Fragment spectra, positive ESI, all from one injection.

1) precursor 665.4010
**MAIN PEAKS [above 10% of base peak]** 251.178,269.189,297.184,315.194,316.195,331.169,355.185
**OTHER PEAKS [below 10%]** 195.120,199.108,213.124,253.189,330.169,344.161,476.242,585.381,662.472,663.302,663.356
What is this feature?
Best ion formula, uncertain: C40H57O8+. Retention time: 5.1 min.
Annotated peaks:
- 251.178: C19H23+
- 269.189: C19H25O+
- 297.184: C20H25O2+
- 315.194: C20H27O3+
- 331.169: C23H23O2+

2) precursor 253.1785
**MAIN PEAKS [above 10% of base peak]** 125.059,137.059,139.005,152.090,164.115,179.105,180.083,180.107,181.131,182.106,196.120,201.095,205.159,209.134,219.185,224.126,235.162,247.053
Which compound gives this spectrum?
Likely formula C15H24O3 ([M+H]+, ion C15H25O3+). Much of the strong signal is not assigned to this ion. Retention time: 5.1 min.

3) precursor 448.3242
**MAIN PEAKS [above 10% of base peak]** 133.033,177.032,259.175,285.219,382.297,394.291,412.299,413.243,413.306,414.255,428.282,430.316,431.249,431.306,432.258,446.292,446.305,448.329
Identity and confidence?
Best ion formula, uncertain: C23H46NO7+. Retention time: 6.2 min.

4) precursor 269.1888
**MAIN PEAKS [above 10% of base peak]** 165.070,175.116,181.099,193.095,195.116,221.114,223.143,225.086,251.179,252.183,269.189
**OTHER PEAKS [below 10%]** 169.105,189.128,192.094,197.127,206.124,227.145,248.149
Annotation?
Best ion formula, uncertain: C19H25O+. Retention time: 5.1 min.

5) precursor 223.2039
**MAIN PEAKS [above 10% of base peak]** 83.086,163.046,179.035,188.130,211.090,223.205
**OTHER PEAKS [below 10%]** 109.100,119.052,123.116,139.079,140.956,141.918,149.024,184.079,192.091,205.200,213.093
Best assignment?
Best ion formula, uncertain: C15H27O+. Retention time: 5.7 min.

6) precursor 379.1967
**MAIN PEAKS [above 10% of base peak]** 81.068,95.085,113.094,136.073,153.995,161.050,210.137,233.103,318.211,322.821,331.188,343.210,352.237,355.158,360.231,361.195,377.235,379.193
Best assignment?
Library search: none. No confident formula. By mass alone: 95.085 C7H11+. Retention time: 6.0 min.

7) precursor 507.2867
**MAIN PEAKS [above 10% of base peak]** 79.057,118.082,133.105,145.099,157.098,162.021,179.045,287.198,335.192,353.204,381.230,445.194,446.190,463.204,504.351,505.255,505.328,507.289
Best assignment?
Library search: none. No confident formula. Retention time: 7.0 min.

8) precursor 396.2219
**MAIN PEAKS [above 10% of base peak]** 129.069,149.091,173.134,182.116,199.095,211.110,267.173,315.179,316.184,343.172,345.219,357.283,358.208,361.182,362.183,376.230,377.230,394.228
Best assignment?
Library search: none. No confident formula. By mass alone: 149.091 C5H13N2O3+, 129.069 C10H9+. Retention time: 5.5 min.

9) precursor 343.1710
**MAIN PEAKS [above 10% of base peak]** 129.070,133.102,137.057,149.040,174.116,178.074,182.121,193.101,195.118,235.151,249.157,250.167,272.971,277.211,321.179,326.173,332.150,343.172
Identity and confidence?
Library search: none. No confident formula. By mass alone: 129.070 C10H9+. Retention time: 5.5 min.

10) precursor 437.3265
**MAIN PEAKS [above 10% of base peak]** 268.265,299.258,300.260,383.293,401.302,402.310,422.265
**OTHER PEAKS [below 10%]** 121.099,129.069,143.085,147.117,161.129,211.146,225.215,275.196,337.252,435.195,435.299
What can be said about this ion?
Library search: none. Tentative formulas, best first: C26H45O5+, score 0.17. By mass alone: 147.117 C11H15+, 143.085 C11H11+, 129.069 C10H9+. Retention time: 7.1 min.

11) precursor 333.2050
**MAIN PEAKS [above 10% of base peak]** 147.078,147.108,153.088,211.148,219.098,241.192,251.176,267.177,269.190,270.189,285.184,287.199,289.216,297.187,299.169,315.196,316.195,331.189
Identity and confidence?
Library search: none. Tentative formulas, best first: C20H29O4+, score 0.93. The first would be C20H28O4 as [M+H]+. Under C20H29O4+: assigned ions: 315.196 C20H27O3+, 289.216 C19H29O2+, 287.199 C19H27O2+, 285.184 C19H25O2+, 269.190 C19H25O+, 211.148 C16H19+. Neutral losses: H2O to 315.196, CO2 to 289.216, CH2O2 to 287.199, CH2O2 + H2O to 269.190. Retention time: 5.1 min.

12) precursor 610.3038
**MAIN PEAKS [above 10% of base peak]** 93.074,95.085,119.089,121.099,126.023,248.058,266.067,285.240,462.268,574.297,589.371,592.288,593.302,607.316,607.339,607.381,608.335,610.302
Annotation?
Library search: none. No confident formula. Retention time: 6.4 min.

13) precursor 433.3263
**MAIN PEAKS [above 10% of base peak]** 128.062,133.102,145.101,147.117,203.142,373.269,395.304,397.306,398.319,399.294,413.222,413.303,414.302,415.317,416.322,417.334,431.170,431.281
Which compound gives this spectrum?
Best ion formula, uncertain: C27H45O4+. This ion alone may not settle the call. Retention time: 5.8 min.

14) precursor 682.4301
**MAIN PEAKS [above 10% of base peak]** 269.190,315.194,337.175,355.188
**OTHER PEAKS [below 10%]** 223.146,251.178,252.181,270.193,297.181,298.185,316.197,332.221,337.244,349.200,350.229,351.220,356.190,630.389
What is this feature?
Best ion formula, uncertain: C40H60NO8+. This ion alone may not settle the call. Retention time: 5.1 min.
Annotated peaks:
- 251.178: C19H23+
- 269.190: C19H25O+
- 297.181: C20H25O2+
- 315.194: C20H27O3+
- 332.221: C20H30NO3+
- 355.188: C22H27O4+

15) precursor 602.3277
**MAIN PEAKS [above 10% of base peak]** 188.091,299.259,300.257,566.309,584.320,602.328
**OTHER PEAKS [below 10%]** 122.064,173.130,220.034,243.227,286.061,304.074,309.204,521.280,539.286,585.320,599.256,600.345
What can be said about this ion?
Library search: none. No confident formula. Neutral losses: H2O to 584.320, 2 H2O to 566.309. Retention time: 6.6 min.

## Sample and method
Species: Mus musculus
MS platform: maXis
Study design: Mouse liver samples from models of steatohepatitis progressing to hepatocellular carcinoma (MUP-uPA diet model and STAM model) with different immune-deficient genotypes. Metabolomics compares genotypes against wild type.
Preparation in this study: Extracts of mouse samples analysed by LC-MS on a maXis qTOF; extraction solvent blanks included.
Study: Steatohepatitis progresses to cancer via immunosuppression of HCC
Keywords: HCC, NAFLD, NASH
